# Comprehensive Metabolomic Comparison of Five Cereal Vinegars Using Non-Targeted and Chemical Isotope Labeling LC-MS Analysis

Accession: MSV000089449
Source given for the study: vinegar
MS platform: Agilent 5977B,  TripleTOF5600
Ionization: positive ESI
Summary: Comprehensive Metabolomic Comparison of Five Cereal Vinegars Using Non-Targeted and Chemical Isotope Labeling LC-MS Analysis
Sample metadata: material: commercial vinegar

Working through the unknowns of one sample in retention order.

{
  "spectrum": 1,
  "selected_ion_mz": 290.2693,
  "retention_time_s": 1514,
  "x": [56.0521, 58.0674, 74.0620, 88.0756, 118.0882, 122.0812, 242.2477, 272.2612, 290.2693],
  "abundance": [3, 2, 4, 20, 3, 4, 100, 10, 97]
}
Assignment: Ion formula probably C16H36NO3+. Confidence 0.50.
Possible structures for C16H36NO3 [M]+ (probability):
  dodecyl-hydroxy-bis(2-hydroxyethyl)azanium, CCCCCCCCCCCC[N+](O)(CCO)CCO: 0.43
  something else: 0.57
Annotated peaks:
  m/z 88.0756 C4H10NO+
  m/z 242.2477 C15H32NO+ (loss of CH4O2)
  m/z 290.2693 precursor

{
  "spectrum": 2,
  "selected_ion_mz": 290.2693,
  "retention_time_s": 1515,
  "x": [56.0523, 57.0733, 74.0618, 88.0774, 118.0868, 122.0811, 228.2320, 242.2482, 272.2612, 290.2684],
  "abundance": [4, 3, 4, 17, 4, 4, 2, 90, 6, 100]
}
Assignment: Likely formula C16H35NO3 ([M+H]+, ion C16H36NO3+). Confidence 0.89.
Possible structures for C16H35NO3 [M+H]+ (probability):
  N,N-bis(2-hydroxyethyl)dodecan-1-amine oxide, CCCCCCCCCCCC[N+]([O-])(CCO)CCO: 0.49
  something else: 0.51
Annotated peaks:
  m/z 118.0868 C5H12NO2+
  m/z 122.0811 C4H12NO3+
  m/z 242.2482 C15H32NO+ (loss of CH4O2)
  m/z 290.2684 precursor

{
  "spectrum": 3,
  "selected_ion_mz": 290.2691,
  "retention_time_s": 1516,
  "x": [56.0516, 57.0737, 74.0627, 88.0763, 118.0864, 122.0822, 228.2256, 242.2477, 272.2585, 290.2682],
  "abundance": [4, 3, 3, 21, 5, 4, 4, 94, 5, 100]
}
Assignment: Likely formula C16H35NO3 ([M+H]+, ion C16H36NO3+). Confidence 0.79.
Possible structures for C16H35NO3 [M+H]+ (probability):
  N,N-bis(2-hydroxyethyl)dodecan-1-amine oxide, CCCCCCCCCCCC[N+]([O-])(CCO)CCO: 0.46
  something else: 0.54
Annotated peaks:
  m/z 88.0763 C4H10NO+
  m/z 118.0864 C5H12NO2+
  m/z 122.0822 C4H12NO3+
  m/z 242.2477 C15H32NO+ (loss of CH4O2)
  m/z 272.2585 C16H34NO2+ (loss of H2O)
  m/z 290.2682 precursor

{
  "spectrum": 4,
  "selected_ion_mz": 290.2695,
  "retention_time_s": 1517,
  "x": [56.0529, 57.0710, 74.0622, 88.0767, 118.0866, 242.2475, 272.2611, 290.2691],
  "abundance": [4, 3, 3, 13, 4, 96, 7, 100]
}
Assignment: Ion formula probably C16H36NO3+. Confidence 0.50.
Possible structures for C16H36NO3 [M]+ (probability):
  dodecyl-hydroxy-bis(2-hydroxyethyl)azanium, CCCCCCCCCCCC[N+](O)(CCO)CCO: 0.43
  something else: 0.57
Annotated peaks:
  m/z 88.0767 C4H10NO+
  m/z 118.0866 C5H12NO2+
  m/z 242.2475 C15H32NO+ (loss of CH4O2)
  m/z 290.2691 precursor

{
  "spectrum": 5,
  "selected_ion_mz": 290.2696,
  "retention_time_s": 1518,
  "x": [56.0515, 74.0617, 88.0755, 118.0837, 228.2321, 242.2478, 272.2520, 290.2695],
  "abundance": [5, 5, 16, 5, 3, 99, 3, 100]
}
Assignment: Likely formula C16H35NO3 ([M+H]+, ion C16H36NO3+). Confidence 0.87.
Possible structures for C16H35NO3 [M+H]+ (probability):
  N,N-bis(2-hydroxyethyl)dodecan-1-amine oxide, CCCCCCCCCCCC[N+]([O-])(CCO)CCO: 0.49
  something else: 0.51
Annotated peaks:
  m/z 88.0755 C4H10NO+
  m/z 242.2478 C15H32NO+ (loss of CH4O2)
  m/z 290.2695 precursor

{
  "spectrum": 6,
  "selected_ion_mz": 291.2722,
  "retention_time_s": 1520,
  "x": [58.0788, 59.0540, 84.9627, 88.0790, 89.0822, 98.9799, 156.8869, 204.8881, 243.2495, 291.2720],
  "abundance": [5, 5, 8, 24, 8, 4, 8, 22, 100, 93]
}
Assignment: Ion formula probably C16H36NO3+. What was isolated is the M+1 isotope of that ion.

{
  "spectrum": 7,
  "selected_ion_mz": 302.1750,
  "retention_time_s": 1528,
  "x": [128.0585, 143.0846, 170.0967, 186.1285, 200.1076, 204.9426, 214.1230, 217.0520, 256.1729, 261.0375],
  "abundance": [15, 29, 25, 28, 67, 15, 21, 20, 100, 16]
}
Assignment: Composition C18H24NO3+; not identified further. A better scan would help confirm this.

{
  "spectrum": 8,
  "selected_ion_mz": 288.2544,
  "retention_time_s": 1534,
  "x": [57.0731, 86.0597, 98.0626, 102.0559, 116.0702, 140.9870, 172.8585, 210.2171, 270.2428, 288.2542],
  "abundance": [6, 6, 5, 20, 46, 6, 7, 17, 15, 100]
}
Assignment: Likely formula C16H33NO3 ([M+H]+, ion C16H34NO3+). Confidence 0.81.
Annotated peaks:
  m/z 86.0597 C4H8NO+
  m/z 102.0559 C4H8NO2+
  m/z 116.0702 C5H10NO2+
  m/z 270.2428 C16H32NO2+ (loss of H2O)
  m/z 288.2542 precursor

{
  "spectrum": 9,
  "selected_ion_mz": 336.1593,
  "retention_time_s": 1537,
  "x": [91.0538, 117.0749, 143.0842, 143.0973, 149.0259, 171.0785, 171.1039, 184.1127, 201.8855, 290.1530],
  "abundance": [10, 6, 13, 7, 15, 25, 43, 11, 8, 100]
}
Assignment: Ion formula probably C21H22NO3+. Confidence 0.64.
Possible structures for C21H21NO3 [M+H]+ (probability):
  COc1ccc2c(c1)c1c(n2Cc2ccccc2)CCCC1C(=O)O: 0.18
  something else: 0.82
Annotated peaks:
  m/z 91.0538 C7H7+
  m/z 171.1039 C12H13N+•
  m/z 184.1127 C13H14N+
  m/z 290.1530 C20H20NO+ (loss of CH2O2)

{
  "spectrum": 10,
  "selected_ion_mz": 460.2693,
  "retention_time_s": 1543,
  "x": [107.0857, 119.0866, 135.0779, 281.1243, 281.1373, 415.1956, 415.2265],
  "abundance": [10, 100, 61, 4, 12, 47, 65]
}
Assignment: Composition C26H38NO6+; not identified further.

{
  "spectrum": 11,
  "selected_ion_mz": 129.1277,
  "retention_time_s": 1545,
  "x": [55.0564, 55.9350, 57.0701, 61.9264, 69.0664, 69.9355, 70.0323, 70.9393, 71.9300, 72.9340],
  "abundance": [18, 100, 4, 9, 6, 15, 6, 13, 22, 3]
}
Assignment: Likely formula C8H16O ([M+H]+, ion C8H17O+). Some main peaks are unassigned, so the spectrum may be mixed.

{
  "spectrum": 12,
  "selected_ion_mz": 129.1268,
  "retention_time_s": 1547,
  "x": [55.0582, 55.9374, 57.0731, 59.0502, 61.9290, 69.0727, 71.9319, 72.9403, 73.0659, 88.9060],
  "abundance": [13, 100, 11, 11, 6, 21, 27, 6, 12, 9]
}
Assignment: Likely formula C8H16O ([M+H]+, ion C8H17O+). Some main peaks are unassigned, so the spectrum may be mixed.

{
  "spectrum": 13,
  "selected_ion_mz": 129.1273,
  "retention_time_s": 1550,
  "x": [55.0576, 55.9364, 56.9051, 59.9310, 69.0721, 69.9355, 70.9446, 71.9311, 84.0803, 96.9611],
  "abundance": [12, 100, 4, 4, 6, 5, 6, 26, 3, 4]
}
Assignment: Likely formula C8H16O ([M+H]+, ion C8H17O+). Some main peaks are unassigned, so the spectrum may be mixed.

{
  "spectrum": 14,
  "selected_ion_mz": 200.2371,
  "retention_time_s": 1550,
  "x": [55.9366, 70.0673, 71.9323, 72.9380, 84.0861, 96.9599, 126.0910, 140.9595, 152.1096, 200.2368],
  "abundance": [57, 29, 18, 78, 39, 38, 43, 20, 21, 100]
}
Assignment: Ion formula probably C13H30N+. Some main peaks are unassigned, so the spectrum may be mixed.

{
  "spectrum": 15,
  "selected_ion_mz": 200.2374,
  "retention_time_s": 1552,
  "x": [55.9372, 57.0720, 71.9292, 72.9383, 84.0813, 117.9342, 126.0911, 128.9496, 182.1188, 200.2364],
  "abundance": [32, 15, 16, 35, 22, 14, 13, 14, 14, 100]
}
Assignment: Ion formula probably C13H30N+. Some main peaks are unassigned, so the spectrum may be mixed.
